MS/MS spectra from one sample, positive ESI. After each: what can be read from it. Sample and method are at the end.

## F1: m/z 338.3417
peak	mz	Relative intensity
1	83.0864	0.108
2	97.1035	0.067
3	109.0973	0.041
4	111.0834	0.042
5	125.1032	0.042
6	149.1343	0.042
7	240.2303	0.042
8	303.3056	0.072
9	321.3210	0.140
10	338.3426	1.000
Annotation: The ion is C22H44NO+. Elutes at 8.3 min.

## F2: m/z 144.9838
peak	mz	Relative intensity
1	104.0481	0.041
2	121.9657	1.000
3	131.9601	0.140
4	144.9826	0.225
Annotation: Tentative composition C5H2N2NaS+. A better scan would help confirm this. Much of the strong signal is not assigned to this ion. Elutes at 8.9 min.

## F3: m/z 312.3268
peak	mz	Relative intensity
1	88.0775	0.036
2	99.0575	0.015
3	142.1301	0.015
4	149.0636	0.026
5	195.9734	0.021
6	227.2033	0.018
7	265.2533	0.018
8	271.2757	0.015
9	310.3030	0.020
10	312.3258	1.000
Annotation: Tentative composition C20H42NO+. A better scan would help confirm this. Elutes at 7.9 min.

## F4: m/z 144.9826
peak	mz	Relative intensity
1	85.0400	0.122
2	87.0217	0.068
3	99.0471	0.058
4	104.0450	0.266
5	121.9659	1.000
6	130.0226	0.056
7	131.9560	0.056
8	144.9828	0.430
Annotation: Likely inorganic or metal-containing ion. Elutes at 8.3 min.

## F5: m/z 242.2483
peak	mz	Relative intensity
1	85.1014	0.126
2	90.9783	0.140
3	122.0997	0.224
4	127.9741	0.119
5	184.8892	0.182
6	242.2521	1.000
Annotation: The ion is C15H32NO+. A better scan would help confirm this. Elutes at 7.4 min.

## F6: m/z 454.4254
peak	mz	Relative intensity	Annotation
1	138.1271	0.139	C9H16N+
2	166.1235	0.120	C10H16NO+
3	184.1329	0.400	C10H18NO2+
4	268.2982	0.087
5	270.3151	0.308	C18H40N+
6	271.3152	0.085
7	408.4218	0.098	C27H54NO+
8	436.4155	0.924	C28H54NO2+
9	437.4180	0.370
10	454.4267	1.000	precursor
Annotation: [M+H]+ of C28H55NO3; a weak lead is 10-(octadecylamino)-10-oxodecanoic acid, CCCCCCCCCCCCCCCCCCNC(=O)CCCCCCCCC(=O)O or something close to it. Likely class: Fatty Acyls. Elutes at 8.2 min.
Ranked candidates for C28H55NO3 [M+H]+: 10-(octadecylamino)-10-oxodecanoic acid, CCCCCCCCCCCCCCCCCCNC(=O)CCCCCCCCC(=O)O (0.66); not listed (0.34)

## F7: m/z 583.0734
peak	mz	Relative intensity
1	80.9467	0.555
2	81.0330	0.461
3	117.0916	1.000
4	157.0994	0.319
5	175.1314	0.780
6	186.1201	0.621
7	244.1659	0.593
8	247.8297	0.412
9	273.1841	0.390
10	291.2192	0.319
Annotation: Likely inorganic or metal-containing ion. A better scan would help confirm this. Elutes at 8.8 min.

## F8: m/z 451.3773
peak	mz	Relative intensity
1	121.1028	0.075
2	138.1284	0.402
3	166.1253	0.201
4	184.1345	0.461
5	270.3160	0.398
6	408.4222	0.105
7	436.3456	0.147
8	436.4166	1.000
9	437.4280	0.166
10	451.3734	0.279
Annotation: Tentative composition C26H52NaO4+. Another ion of the same compound would help confirm this. Much of the strong signal is not assigned to this ion. Elutes at 8.2 min.

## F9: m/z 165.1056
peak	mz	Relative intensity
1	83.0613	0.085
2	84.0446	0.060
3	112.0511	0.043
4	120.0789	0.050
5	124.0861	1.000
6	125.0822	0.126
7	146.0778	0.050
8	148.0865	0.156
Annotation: Not annotated. Elutes at 8.9 min.

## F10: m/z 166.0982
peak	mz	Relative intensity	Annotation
1	84.0800	0.061	C5H10N+
2	124.0871	0.420	C6H10N3+
3	125.0766	0.142
4	166.0986	1.000	precursor
Annotation: C8H12N3O+; most likely C8H11N3O as [M+H]+. No structure assigned. A better scan would help confirm this. Elutes at 7.8 min.
Ranked candidates for C8H11N3O [M+H]+: N-(4,6-dimethylpyrimidin-2-yl)acetamide, CC(=O)Nc1nc(C)cc(C)n1 (0.28); N-(2,4-diaminophenyl)acetamide, CC(=O)Nc1ccc(N)cc1N (0.04); not listed (0.68)

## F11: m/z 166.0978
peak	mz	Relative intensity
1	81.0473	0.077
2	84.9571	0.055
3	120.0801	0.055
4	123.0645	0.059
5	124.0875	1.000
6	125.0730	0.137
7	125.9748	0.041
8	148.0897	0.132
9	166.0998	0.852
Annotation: Formula candidates: C8H12N3O+ (score 0.62, explains 34%). Top candidate: [M+H]+ of C8H11N3O. Precursor loses C2H2O to 124.0875. Elutes at 8.5 min.

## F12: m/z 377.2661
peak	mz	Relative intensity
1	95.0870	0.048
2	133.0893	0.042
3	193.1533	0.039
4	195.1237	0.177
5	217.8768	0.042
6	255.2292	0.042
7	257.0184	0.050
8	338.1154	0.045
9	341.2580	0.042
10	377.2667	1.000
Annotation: Tentative composition C21H38NaO4+. A better scan would help confirm this. Elutes at 6.8 min.

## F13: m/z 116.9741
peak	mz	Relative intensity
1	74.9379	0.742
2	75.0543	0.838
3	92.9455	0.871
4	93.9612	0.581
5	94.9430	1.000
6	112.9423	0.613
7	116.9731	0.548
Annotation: Likely inorganic or metal-containing ion. Elutes at 8.1 min.

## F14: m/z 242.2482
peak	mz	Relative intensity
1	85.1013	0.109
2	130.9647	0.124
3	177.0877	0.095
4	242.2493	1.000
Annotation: Tentative composition C15H32NO+. Elutes at 6.8 min.

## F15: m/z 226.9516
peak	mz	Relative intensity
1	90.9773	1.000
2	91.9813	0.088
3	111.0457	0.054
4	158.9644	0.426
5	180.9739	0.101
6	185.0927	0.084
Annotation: Likely inorganic or metal-containing ion. Elutes at 8.9 min.

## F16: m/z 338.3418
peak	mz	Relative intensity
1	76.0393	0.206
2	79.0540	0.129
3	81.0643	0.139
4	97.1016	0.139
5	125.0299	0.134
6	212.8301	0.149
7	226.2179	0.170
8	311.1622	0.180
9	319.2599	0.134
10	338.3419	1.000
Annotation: The ion is C22H44NO+. A better scan would help confirm this. Elutes at 7.0 min.

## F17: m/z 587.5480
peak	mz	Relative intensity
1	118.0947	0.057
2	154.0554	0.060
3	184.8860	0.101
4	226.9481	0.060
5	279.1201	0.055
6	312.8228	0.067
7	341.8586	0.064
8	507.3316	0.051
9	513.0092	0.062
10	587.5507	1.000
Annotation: Tentative composition C36H72N2NaO2+. Another ion of the same compound would help confirm this. Elutes at 8.7 min.

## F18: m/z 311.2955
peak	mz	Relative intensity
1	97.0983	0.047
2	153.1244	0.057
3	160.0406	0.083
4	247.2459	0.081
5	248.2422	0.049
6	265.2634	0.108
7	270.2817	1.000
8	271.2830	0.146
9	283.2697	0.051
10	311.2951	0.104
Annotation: The ion is C20H39O2+. A better scan would help confirm this. Much of the strong signal is not assigned to this ion. Elutes at 7.5 min.

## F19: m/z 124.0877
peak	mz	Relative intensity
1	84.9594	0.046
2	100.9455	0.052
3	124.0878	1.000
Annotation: Tentative composition C6H10N3+. A better scan would help confirm this. Elutes at 7.0 min.

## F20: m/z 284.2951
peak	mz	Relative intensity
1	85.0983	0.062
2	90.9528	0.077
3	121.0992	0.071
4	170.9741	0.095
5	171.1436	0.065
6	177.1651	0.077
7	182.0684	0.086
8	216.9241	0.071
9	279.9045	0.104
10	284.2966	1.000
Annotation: Tentative composition C18H38NO+. Elutes at 8.3 min.

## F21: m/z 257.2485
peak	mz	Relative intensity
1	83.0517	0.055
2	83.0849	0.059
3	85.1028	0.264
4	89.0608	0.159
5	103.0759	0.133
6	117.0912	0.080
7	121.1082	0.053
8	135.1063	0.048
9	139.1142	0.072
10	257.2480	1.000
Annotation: The ion is C16H33O2+. Elutes at 7.5 min.

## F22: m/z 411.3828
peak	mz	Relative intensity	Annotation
1	109.1016	1.000	C8H13+
2	110.1051	0.224
3	111.1145	0.064
4	127.1103	0.170
5	149.9413	0.048
6	164.0167	0.046
7	198.1310	0.048
8	216.9219	0.074
9	267.2607	0.064
10	393.3621	0.068
Annotation: C26H51O3+; most likely C26H50O3 as [M+H]+. No structure assigned. A better scan would help confirm this. Elutes at 8.3 min.
Ranked candidates for C26H50O3 [M+H]+: 4-(oxolan-2-yl)butan-2-yl octadecanoate, CCCCCCCCCCCCCCCCCC(=O)OC(C)CCC1CCCO1 (0.13); octyl (Z,12R)-12-hydroxyoctadec-9-enoate, CCCCCCCCOC(=O)CCCCCCCC=CCC(O)CCCCCC (0.05); not listed (0.82)

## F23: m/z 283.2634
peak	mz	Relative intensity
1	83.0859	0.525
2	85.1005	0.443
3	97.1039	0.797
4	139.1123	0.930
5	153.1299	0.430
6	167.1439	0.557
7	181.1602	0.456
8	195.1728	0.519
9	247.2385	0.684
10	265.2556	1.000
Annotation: The ion is C18H35O2+. Much of the strong signal is not assigned to this ion. Elutes at 7.6 min.

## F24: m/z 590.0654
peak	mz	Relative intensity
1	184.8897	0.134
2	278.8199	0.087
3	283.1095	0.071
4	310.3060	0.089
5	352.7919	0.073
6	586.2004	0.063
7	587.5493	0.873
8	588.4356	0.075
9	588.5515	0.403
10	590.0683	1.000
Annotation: Likely inorganic or metal-containing ion. A better scan would help confirm this. Elutes at 8.7 min.

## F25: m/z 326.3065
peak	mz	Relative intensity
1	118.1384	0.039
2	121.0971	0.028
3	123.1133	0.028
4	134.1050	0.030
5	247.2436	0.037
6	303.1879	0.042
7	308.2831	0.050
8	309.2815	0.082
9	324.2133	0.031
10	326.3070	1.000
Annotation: Tentative composition C20H40NO2+. Elutes at 6.8 min.

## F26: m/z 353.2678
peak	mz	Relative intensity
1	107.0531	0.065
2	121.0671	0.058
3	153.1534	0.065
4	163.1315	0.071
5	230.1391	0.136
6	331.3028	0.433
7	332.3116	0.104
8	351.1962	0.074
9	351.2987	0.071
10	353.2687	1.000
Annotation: Tentative composition C21H37O4+. A better scan would help confirm this. Elutes at 7.1 min.

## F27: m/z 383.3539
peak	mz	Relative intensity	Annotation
1	97.1052	0.053
2	109.1020	1.000	C8H13+
3	110.1071	0.063
4	127.1113	0.402	C8H15O+
5	178.8816	0.093
6	218.8097	0.069
7	338.3498	0.097
8	367.3461	0.055
9	381.2974	0.133
10	383.3568	0.059	precursor
Annotation: The ion is C24H47O3+. A better scan would help confirm this. Elutes at 7.7 min.

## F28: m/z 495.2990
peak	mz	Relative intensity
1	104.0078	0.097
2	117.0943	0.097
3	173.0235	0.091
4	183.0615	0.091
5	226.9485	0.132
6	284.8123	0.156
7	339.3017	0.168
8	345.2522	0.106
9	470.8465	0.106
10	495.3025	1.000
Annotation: Tentative composition C29H45NaO3P+. Another ion of the same compound would help confirm this. Elutes at 8.3 min.

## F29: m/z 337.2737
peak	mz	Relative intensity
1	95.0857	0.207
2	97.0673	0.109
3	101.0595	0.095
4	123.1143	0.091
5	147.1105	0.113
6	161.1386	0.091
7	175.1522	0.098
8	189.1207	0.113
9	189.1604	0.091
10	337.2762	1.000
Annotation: The ion is C21H37O3+. Elutes at 6.7 min.

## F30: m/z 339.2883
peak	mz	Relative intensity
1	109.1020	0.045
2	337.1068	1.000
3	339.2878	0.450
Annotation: Tentative composition C21H39O3+. A better scan would help confirm this. Much of the strong signal is not assigned to this ion. Elutes at 7.4 min.

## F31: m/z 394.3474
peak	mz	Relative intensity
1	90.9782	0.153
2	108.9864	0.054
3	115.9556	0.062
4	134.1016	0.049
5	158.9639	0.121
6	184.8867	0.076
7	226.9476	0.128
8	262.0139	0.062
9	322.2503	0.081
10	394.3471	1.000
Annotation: The ion is C28H44N+. A better scan would help confirm this. Elutes at 8.9 min.

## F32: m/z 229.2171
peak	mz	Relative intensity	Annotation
1	83.0485	0.065	C5H7O+
2	83.0851	0.105	C6H11+
3	85.0995	0.058
4	89.0603	0.257
5	95.0862	0.076	C7H11+
6	103.0776	0.125
7	109.1053	0.059
8	117.0878	0.077
9	131.1062	0.070	C7H15O2+
10	229.2155	1.000	precursor
Annotation: C14H29O2+; most likely C14H28O2 as [M+H]+. No structure assigned. Likely class: Fatty Acyls. Elutes at 6.8 min.

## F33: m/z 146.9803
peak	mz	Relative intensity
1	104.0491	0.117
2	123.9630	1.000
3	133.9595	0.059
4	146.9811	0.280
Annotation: Likely inorganic or metal-containing ion. Elutes at 8.8 min.

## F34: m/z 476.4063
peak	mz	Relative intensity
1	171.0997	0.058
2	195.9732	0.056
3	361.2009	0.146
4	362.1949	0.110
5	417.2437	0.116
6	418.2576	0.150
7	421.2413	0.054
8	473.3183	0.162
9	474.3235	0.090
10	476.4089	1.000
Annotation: Tentative composition C28H55NNaO3+. Another ion of the same compound would help confirm this. Elutes at 8.3 min.

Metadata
Organism: Homo sapiens
MS platform: impact
Study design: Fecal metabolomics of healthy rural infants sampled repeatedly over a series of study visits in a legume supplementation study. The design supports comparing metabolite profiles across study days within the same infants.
Extract: ethanol-water (9:1)
Time: day 2
Method: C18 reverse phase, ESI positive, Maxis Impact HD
Clinical group: healthy
Material: feces
Dataset: Malawi Legume Study
Keywords: Stool, metabolomics
MassIVE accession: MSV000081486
